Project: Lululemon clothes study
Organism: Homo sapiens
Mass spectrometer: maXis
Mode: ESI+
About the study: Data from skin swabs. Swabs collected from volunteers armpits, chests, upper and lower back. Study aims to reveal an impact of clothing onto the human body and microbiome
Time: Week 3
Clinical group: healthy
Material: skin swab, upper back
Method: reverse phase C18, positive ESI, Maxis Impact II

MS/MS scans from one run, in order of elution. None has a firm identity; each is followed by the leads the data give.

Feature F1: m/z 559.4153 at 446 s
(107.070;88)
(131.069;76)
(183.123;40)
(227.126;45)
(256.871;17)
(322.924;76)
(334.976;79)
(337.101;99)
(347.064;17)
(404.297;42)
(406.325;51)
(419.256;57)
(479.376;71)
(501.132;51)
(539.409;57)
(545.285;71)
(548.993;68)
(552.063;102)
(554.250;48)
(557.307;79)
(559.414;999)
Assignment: Mass differences fit HF to 539.409. Fragments with one fitting formula: 107.070 C4H11O3+.

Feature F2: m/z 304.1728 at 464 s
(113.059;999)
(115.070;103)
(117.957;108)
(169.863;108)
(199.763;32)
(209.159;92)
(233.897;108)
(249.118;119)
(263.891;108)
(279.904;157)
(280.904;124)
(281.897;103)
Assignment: Ion formula probably C14H26NO6+. This scan alone may not settle the call. (p = 0.52).
Chance of each structure for C14H22O6 [M+NH4]+: C=C(C)C(=O)OCCOCCOCCOC(=O)C(=C)C 22%; other 78%
Peak assignments: 113.059 C6H9O2+

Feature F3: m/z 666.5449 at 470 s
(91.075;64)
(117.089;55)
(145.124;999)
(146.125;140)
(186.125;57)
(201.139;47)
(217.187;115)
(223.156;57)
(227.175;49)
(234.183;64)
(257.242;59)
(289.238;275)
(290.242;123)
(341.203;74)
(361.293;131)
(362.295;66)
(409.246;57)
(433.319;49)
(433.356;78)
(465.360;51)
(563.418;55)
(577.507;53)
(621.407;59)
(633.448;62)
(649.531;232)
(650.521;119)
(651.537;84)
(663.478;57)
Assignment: Ion formula probably C36H76NO9+. Another ion of the same compound would help confirm this. (p = 0.65).
Peak assignments: 650.521 C35H72NO9+ (loss of CH4); 649.531 C36H73O9+ (loss of NH3); 577.507 C33H69O7+ (loss of C3H7NO2); 433.356 C24H49O6+; 289.238 C16H33O4+; 223.156 C10H23O5+; 145.124 C8H17O2+; 91.075 C4H11O2+

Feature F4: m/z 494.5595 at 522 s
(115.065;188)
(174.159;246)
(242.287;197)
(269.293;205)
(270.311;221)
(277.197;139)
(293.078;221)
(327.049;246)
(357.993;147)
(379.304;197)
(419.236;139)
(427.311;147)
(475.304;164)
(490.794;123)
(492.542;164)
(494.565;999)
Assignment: Ion formula probably C34H72N+. This scan alone may not settle the call. Some main peaks are unassigned, so the spectrum may be mixed.

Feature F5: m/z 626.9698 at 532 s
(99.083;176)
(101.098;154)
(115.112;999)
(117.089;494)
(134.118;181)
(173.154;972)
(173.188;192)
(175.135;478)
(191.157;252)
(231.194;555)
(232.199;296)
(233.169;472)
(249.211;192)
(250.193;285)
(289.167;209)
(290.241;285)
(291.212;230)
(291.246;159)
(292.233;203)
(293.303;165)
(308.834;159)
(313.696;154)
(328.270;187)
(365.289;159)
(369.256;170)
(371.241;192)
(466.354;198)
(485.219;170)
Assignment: Fragments with one fitting formula: 134.118 C6H16NO2+, 101.098 C6H13O+.

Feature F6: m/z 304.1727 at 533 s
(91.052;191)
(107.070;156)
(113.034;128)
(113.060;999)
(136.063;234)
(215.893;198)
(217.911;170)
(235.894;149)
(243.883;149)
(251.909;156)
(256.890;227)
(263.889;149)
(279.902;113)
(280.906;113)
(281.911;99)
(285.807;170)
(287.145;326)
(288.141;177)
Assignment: Ion formula probably C14H26NO6+. This scan alone may not settle the call. Some main peaks are unassigned, so the spectrum may be mixed.

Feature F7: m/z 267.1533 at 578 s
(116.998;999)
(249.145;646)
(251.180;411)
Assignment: Ion formula probably C13H24NaO4+. This scan alone may not settle the call.
